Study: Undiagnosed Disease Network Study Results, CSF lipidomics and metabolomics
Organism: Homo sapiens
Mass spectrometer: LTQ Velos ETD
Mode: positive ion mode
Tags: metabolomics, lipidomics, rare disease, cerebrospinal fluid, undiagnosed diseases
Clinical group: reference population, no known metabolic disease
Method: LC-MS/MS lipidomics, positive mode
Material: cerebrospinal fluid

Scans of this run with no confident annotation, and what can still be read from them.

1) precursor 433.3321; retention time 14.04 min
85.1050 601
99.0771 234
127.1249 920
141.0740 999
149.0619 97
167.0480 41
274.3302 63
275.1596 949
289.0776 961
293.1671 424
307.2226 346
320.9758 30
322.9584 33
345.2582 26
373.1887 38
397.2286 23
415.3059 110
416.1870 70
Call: Ion formula probably C27H45O4+. A better scan would help confirm this. Some main peaks are unassigned, so the spectrum may be mixed.

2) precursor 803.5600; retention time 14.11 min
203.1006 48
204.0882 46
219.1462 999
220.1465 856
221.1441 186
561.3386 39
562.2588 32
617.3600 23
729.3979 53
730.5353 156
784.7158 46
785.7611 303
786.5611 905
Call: Ion formula probably C48H73N4O6+. What was isolated is the M+2 isotope of that ion.

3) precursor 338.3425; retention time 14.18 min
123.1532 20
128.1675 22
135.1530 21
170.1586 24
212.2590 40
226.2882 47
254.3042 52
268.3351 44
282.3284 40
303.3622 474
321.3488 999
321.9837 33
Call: Composition C22H44NO+; not identified further. A better scan would help confirm this. Some main peaks are unassigned, so the spectrum may be mixed.

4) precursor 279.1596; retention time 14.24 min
109.1018 24
135.1176 20
149.0238 999 C8H5O3+
227.2581 23
233.1176 21
253.3110 23
261.1878 21
279.1581 160 C16H23O4+ precursor
Call: Tentatively Dibutyl phthalate, CCCCOC(=O)c1ccccc1C(=O)OCCCC or a related isomer (C16H22O4, [M+H]+). Likely class: Benzene and substituted derivatives.
Candidates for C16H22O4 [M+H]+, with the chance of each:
Dibutyl phthalate, CCCCOC(=O)c1ccccc1C(=O)OCCCC (51%)
Diisobutyl phthalate, CC(C)COC(=O)c1ccccc1C(=O)OCC(C)C (7%)
MEHP, CCCCC(CC)COC(=O)c1ccccc1C(=O)O (5%)
none of these (37%)

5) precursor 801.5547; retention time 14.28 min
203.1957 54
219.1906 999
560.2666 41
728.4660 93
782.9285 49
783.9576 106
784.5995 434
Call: Ion formula probably C48H73N4O6+. A better scan would help confirm this. Some main peaks are unassigned, so the spectrum may be mixed.

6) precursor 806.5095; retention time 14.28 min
152.0072 61 C3H3N3NaO3+
219.1749 49 C15H23O+
241.1571 46 C15H22NaO+
370.1750 241 C18H25N3NaO4+
588.3431 169
806.5099 999 C48H69N3NaO6+ precursor
Call: Tentatively CC(C)Cc1cc(Cn2c(=O)n(Cc3cc(CC(C)C)c(O)c(C(C)(C)C)c3)c(=O)n(Cc3cc(CC(C)C)c(O)c(C(C)(C)C)c3)c2=O)cc(C(C)(C)C)c1O or a related isomer (C48H69N3O6, [M+Na]+). Likely class: Benzene and substituted derivatives.
Candidates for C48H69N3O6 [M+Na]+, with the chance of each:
Irganox 3114, CC(C)(C)c1cc(Cn2c(=O)n(Cc3cc(C(C)(C)C)c(O)c(C(C)(C)C)c3)c(=O)n(Cc3cc(C(C)(C)C)c(O)c(C(C)(C)C)c3)c2=O)cc(C(C)(C)C)c1O (30%)
CC(C)Cc1cc(Cn2c(=O)n(Cc3cc(CC(C)C)c(O)c(C(C)(C)C)c3)c(=O)n(Cc3cc(CC(C)C)c(O)c(C(C)(C)C)c3)c2=O)cc(C(C)(C)C)c1O (3%)
none of these (67%)

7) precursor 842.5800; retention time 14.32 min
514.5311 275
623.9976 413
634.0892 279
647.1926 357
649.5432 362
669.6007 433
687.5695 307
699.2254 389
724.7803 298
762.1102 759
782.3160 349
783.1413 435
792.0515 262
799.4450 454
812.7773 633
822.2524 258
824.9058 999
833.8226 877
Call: Ion formula probably C50H76N5O6+. Another ion of the same compound would help confirm this. Some main peaks are unassigned, so the spectrum may be mixed.

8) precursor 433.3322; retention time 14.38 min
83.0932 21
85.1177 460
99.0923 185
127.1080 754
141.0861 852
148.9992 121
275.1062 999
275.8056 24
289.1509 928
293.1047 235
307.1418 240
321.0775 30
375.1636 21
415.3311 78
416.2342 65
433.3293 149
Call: Ion formula probably C27H45O4+. A better scan would help confirm this. Some main peaks are unassigned, so the spectrum may be mixed.
